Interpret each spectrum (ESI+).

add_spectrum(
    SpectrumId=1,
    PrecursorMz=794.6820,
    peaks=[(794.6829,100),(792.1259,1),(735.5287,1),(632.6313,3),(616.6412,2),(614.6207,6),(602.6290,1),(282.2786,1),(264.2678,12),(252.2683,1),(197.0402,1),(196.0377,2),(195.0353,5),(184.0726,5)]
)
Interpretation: Precursor loses C6H10O5 to 632.6313, C6H12O6 to 614.6207. Observed at 507 s.

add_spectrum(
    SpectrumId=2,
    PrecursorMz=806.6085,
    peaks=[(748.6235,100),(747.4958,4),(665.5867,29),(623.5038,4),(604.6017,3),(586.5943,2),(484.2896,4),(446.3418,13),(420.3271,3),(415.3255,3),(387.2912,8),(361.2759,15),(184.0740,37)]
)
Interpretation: Ion formula C47H85NO7P+; adduct and structure open. This scan alone may not settle the call. Observed at 474 s.

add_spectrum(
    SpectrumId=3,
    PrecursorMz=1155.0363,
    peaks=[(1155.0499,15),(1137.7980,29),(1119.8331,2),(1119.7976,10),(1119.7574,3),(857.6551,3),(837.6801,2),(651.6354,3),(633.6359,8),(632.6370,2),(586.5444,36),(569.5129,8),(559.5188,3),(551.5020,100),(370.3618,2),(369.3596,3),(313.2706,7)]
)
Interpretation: Ion formula C70H140NO10+; adduct and structure open. This ion alone may not settle the call. Some main peaks are unassigned, so the spectrum may be mixed. Observed at 484 s.

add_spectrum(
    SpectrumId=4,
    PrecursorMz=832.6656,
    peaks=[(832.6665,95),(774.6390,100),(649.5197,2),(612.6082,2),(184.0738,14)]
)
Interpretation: Probably HexCer 42:2;O2, C48H91NO8, as [M+Na]+. This ion alone may not settle the call. (p = 0.88). Observed at 475 s.

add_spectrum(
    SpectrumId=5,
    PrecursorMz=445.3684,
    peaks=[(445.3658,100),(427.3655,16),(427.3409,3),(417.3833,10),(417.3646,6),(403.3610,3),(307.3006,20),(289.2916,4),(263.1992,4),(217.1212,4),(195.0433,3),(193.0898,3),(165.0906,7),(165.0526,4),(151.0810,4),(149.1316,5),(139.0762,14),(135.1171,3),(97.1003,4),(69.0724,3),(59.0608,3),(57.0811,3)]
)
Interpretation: Ion formula C29H49O3+; adduct and structure open. This scan alone may not settle the call. Observed at 530 s.

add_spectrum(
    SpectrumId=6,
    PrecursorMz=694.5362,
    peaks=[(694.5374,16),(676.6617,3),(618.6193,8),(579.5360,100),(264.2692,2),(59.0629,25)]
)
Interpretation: Ion formula probably C37H77NO8P+. This ion alone may not settle the call. Observed at 524 s.

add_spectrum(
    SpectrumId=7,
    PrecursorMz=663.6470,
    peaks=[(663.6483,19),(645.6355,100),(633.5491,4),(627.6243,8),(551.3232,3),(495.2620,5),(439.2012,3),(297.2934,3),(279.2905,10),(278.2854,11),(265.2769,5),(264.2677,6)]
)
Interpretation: Ion formula probably C43H84NO3+. What was isolated is the M+1 isotope of that ion. Observed at 524 s.

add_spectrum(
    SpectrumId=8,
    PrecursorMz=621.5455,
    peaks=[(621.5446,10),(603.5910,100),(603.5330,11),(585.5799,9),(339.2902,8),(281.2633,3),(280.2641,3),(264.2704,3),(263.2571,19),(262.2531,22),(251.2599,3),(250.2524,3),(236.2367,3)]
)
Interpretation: Ion formula probably C39H73O5+. Some main peaks are unassigned, so the spectrum may be mixed. Observed at 490 s.

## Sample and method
Organism: Homo sapiens
Clinical group: bipolar disorder
Material: fasted plasma
Method: positive mode QTOF
Dataset: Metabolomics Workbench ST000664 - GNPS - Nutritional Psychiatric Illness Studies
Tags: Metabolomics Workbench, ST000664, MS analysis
